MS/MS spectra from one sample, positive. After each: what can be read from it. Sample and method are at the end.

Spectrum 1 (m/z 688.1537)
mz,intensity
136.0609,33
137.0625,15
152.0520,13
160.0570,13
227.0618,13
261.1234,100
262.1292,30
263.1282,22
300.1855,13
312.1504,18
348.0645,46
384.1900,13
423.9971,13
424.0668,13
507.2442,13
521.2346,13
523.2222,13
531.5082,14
Tentatively 3'-Dephosphocoenzyme A, CC(C)(COP(=O)(O)OP(=O)(O)OCC1OC(n2cnc3c(N)ncnc32)C(O)C1O)C(O)C(=O)NCCC(=O)NCCS (C21H35N7O13P2S, [M+H]+). Confidence 0.58. RT = 34 s.
Candidates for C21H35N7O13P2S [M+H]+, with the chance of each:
  3'-Dephosphocoenzyme A, CC(C)(COP(=O)(O)OP(=O)(O)OCC1OC(n2cnc3c(N)ncnc32)C(O)C1O)C(O)C(=O)NCCC(=O)NCCS, p=58%
  not listed, p=42%
Peaks:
  152.0520 C8H10NS+

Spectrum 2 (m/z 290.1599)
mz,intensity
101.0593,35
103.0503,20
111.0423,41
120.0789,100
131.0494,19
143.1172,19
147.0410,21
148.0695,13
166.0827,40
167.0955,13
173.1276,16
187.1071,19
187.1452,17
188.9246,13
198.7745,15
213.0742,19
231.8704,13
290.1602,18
Unassigned. RT = 35 s

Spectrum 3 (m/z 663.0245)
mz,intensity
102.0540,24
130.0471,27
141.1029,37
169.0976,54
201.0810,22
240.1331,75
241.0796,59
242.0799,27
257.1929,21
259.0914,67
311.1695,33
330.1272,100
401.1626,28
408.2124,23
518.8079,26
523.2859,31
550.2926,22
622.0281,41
By mass alone: 141.1029 C7H13N2O+, 102.0540 C4H8NO2+. RT = 171 s

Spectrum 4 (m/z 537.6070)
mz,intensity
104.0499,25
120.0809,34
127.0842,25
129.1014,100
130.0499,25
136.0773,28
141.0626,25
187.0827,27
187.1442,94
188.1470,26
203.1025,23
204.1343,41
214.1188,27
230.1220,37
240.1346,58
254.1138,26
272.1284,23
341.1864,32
By mass alone: 120.0809 C8H10N+. Possible markers: 120.0809 (phenylalanine immonium). RT = 225 s

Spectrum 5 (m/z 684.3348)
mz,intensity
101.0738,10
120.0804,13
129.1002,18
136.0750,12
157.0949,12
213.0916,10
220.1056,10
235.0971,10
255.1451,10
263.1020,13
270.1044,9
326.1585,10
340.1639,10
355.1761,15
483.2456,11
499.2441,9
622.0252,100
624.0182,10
Best ion formula, uncertain: C33H46N7O9+. Another ion of the same compound would help confirm this. Confidence 0.59. RT = 247 s.
Peaks:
  120.0804 C8H10N+
  136.0750 C8H10NO+
  340.1639 C19H22N3O3+

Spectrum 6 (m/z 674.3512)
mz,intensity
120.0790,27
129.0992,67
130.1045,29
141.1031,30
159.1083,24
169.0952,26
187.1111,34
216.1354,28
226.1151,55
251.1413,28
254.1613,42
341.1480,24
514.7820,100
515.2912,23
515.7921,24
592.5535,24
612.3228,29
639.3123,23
Mass differences fit H2O + NH3 to 639.3123. By mass alone: 141.1031 C7H13N2O+. RT = 254 s

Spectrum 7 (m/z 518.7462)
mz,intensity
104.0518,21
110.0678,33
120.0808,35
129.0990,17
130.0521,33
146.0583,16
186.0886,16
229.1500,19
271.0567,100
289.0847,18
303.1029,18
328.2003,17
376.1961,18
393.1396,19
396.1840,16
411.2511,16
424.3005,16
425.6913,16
By mass alone: 120.0808 C8H10N+. Possible markers: 120.0808 (phenylalanine immonium). RT = 265 s

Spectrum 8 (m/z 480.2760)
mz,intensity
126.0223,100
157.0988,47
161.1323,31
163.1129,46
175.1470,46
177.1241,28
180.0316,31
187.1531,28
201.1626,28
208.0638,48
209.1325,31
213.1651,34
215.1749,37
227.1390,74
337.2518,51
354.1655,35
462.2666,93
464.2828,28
[M+H-2H2O]+ of C26H45NO7S; probably Taurocholic acid, CC(CCC(=O)NCCS(=O)(=O)O)C1CCC2C3C(O)CC4CC(O)CCC4(C)C3CC(O)C12C or a near isomer. Likely class: Steroids and steroid derivatives. Confidence 0.83. RT = 339 s.
Candidates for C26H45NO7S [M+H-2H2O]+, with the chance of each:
  Taurocholic acid, CC(CCC(=O)NCCS(=O)(=O)O)C1CCC2C3C(O)CC4CC(O)CCC4(C)C3CC(O)C12C, p=18%
  taurohyocholic acid, CC(CCC(=O)NCCS(=O)(=O)O)C1CCC2C3C(O)C(O)C4CC(O)CCC4(C)C3CCC12C, p=3%
  not listed, p=79%
Peaks:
  126.0223 C2H8NO3S+
  157.0988 C12H13+
  161.1323 C12H17+
  163.1129 C8H19OS+
  175.1470 C13H19+
  180.0316 C5H10NO4S+
  201.1626 C15H21+
  208.0638 C7H14NO4S+
  209.1325 C16H17+
  213.1651 C13H25S+
  462.2666 C26H40NO4S+ (H2O lost)

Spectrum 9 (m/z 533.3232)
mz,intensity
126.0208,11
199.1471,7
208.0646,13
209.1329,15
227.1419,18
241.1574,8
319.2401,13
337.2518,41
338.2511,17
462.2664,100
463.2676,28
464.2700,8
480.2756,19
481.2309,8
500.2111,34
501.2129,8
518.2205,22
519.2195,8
Likely Taurocholic acid, CC(CCC(=O)NCCS(=O)(=O)O)C1CCC2C3C(O)CC4CC(O)CCC4(C)C3CC(O)C12C (C26H45NO7S, [M+NH4]+). Likely class: Steroids and steroid derivatives. Confidence 0.73. RT = 346 s.
Candidates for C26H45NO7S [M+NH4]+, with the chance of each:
  Taurocholic acid, CC(CCC(=O)NCCS(=O)(=O)O)C1CCC2C3C(O)CC4CC(O)CCC4(C)C3CC(O)C12C, p=73%
  CC(CCC(=O)NCCS(=O)(=O)O)C1CCC2C3(O)CCC4CC(O)CCC4(C)C3CC(O)C12C, p=8%
  CC1CC(O)CC2CC(O)C3C(CC(O)C4(C)C(C(C)CCC(=O)NCCS(=O)(=O)O)CCC34)C12, p=3%
  not listed, p=16%
Peaks:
  126.0208 C2H8NO3S+
  199.1471 C15H19+
  208.0646 C7H14NO4S+
  227.1419 C16H19O+
  241.1574 C17H21O+
  462.2664 C26H40NO4S+ (H9NO3 lost)
  480.2756 C26H42NO5S+ (2 H2O + NH3 lost)

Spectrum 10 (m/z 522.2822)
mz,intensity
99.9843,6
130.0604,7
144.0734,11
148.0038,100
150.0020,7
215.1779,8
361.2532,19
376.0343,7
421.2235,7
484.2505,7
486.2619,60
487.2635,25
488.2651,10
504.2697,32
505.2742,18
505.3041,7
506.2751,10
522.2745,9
Likely formula C26H45NO6S ([M+Na]+, ion C26H45NNaO6S+). Likely class: Steroids and steroid derivatives. Confidence 0.86. RT = 379 s.
Candidates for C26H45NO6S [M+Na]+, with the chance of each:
  Taurodeoxycholic acid, CC(CCC(=O)NCCS(=O)(=O)O)C1CCC2C3CCC4CC(O)CCC4(C)C3CC(O)C12C, p=28%
  Taurochenodeoxycholic acid, CC(CCC(=O)NCCS(=O)(=O)O)C1CCC2C3C(O)CC4CC(O)CCC4(C)C3CCC12C, p=4%
  not listed, p=68%
Peaks:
  99.9843 C3H2NOS+
  150.0020 C3H4NO6+
  504.2697 C26H43NNaO5S+ (H2O lost)

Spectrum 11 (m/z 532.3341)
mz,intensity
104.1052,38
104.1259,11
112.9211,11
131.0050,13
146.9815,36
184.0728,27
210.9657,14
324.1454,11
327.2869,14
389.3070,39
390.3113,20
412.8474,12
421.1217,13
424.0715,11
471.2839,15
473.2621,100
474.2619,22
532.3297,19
Best ion formula, uncertain: C25H52NNaO7P+. Likely class: Glycerophospholipids. Confidence 0.80. RT = 542 s.
Candidates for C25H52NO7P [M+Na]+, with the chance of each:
  1-hexadecyl-2-formyl-glycero-3-phosphocholine, CCCCCCCCCCCCCCCCOCC(COP(=O)([O-])OCC[N+](C)(C)C)OC=O, p=6%
  1-hexadecanoyl-2-methyl-glycero-3-phosphocholine, CCCCCCCCCCCCCCCC(=O)OCC(COP(=O)([O-])OCC[N+](C)(C)C)OC, p=4%
  not listed, p=90%
Peaks:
  104.1052 C5H14NO+
  146.9815 C2H5NaO4P+
  327.2869 C20H39O3+
  390.3113 C21H45NO3P+ (C4H7NaO4 lost)
  471.2839 C23H45NaO6P+ (C2H7NO lost)
  473.2621 C22H43NaO7P+ (C3H9N lost)
  532.3297 precursor

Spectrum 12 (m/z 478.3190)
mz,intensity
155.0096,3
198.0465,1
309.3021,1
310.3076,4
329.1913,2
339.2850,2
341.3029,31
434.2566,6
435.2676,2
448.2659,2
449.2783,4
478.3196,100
Best ion formula, uncertain: C33H40N3+. A better scan would help confirm this. RT = 571 s

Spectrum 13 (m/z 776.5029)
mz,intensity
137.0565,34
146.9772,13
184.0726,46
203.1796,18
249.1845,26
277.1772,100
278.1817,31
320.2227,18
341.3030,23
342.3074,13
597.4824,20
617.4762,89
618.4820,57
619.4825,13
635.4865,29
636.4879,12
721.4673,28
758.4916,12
Best ion formula, uncertain: C40H75NO11P+. Likely class: Glycerophospholipids. Confidence 0.79. RT = 664 s.
Peaks:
  203.1796 C15H23+
  249.1845 C16H25O2+
  277.1772 C17H25O3+
  320.2227 C19H30NO3+
  341.3030 C21H41O3+
  617.4762 C38H65O6+ (C2H10NO5P lost)
  618.4820 C34H69NO6P+ (C6H6O5 lost)
  635.4865 C38H67O7+ (C2H8NO4P lost)
  721.4673 C37H70O11P+ (C3H5N lost)
  758.4916 C40H73NO10P+ (H2O lost)

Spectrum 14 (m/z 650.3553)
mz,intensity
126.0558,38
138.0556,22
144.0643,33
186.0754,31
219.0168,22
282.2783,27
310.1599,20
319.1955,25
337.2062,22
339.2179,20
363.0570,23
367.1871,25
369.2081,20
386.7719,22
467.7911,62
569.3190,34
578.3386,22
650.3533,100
By mass alone: 126.0558 C6H8NO2+. RT = 671 s

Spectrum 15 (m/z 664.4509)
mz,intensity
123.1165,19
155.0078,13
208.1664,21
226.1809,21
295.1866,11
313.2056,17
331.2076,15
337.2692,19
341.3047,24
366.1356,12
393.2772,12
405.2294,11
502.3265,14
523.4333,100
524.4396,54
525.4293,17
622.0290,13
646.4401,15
Mass differences fit H2O to 646.4401, C2H8NO4P to 523.4333. By mass alone: 123.1165 C9H15+. RT = 672 s

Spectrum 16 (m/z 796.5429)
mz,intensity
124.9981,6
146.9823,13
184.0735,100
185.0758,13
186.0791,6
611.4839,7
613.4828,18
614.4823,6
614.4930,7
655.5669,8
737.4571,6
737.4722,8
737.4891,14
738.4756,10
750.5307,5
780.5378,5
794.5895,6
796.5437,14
Likely formula C44H78NO9P ([M+H]+, ion C44H79NO9P+). Likely class: Glycerophospholipids. Confidence 0.76. RT = 716 s.
Peaks:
  124.9981 C2H6O4P+
  146.9823 C4H4O4P+
  655.5669 C43H75O4+ (CH4NO5P lost)
  737.4722 C41H70O9P+ (C3H9N lost)
  796.5437 precursor

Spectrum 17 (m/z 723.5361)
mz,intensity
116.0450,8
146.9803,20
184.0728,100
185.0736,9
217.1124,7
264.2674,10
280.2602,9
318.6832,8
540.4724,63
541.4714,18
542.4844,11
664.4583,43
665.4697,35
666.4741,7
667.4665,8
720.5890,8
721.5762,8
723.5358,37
Best ion formula, uncertain: C39H77N2NaO6P+. A better scan would help confirm this. Confidence 0.70. RT = 719 s.
Peaks:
  116.0450 C6H7NNa+
  664.4583 C36H68NNaO6P+ (C3H9N lost)
  723.5358 precursor

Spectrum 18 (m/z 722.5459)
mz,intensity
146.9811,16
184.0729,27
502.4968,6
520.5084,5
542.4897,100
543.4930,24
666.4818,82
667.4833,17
Likely formula C40H77NO8 ([M+Na]+, ion C40H77NNaO8+). Confidence 0.87. RT = 753 s.
Peaks:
  542.4897 C34H65NNaO2+ (C6H12O6 lost)
  666.4818 C36H69NNaO8+ (C4H8 lost)

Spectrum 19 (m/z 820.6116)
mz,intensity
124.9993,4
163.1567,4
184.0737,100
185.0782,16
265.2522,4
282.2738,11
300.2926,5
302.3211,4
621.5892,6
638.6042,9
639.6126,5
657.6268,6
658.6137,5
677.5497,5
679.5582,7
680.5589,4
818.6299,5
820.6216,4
Tentatively the lipid PC O-40:6 (C48H86NO7P, [M+H]+). Confidence 0.60. RT = 830 s.
Peaks:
  124.9993 C2H6O4P+
  265.2522 C18H33O+
  621.5892 C44H77O+ (C4H10NO6P lost)
  638.6042 C40H80NO4+ (C8H7O3P lost)
  658.6137 C43H80NO3+ (C5H7O4P lost)
  820.6216 precursor

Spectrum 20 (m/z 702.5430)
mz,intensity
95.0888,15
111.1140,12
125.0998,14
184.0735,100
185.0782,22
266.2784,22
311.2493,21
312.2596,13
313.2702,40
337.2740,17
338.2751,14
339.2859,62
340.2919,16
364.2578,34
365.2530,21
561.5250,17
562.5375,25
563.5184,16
Best ion formula, uncertain: C39H77NO7P+. Likely class: Glycerophospholipids. Confidence 0.87. RT = 833 s.
Peaks:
  313.2702 C19H37O3+
  337.2740 C21H37O3+
  339.2859 C21H39O3+
  364.2578 C18H39NO4P+
  561.5250 C37H69O3+ (C2H8NO4P lost)
  563.5184 C33H72O4P+ (C6H5NO3 lost)

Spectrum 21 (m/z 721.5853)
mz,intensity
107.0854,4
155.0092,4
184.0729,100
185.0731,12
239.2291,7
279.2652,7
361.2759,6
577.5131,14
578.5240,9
Best ion formula, uncertain: C39H82N2O7P+. Confidence 0.61. RT = 838 s.
Peaks:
  107.0854 C8H11+
  279.2652 C19H35O+
  578.5240 C33H73NO4P+ (C6H9NO3 lost)

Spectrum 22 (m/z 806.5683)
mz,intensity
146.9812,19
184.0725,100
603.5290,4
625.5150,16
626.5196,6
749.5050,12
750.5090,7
Likely formula C46H80NO8P ([M+H]+, ion C46H81NO8P+). Likely class: Glycerophospholipids. Confidence 0.88. RT = 843 s.
Peaks:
  749.5050 C43H74O8P+ (C3H7N lost)
  750.5090 C42H73NO8P+ (C4H8 lost)

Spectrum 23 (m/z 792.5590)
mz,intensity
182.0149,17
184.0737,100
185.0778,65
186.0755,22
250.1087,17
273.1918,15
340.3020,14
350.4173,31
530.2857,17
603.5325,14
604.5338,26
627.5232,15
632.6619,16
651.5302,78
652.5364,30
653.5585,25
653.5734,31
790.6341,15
Best ion formula, uncertain: C45H79NO8P+. RT = 869 s.
Peaks:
  250.1087 C13H16NO4+
  530.2857 C26H45NO8P+
  603.5325 C39H71O4+ (C6H8NO4P lost)

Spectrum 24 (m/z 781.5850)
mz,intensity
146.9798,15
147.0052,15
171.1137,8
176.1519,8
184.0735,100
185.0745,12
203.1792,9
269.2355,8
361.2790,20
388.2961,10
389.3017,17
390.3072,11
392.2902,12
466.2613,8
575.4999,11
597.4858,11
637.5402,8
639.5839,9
Tentatively the lipid SM 39:5;O3 (C44H81N2O7P, [M+H]+). Confidence 0.56. RT = 875 s.
Peaks:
  147.0052 CH8O6P+
  171.1137 C8H15N2O2+
  203.1792 C15H23+

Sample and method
Organism: Mus musculus
Instrument: maXis
Preparation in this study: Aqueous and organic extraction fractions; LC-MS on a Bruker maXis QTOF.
Sample: extract: aqueous
Title: Mouse dataset
Tags: Mouse
